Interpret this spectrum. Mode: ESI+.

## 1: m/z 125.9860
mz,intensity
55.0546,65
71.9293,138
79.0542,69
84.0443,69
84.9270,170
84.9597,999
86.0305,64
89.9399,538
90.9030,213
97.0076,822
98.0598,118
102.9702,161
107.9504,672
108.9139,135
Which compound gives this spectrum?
Likely inorganic or metal-containing ion. A better scan would help confirm this. Estimated probability 0.78. It comes off at 14.9 min.

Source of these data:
Organism or sample type: Equus quagga boehmi
Instrument: Q Exactive
Extract: 50% methanol
Material: feces
Method: LC-MS/MS, Q Exactive, DDA
Data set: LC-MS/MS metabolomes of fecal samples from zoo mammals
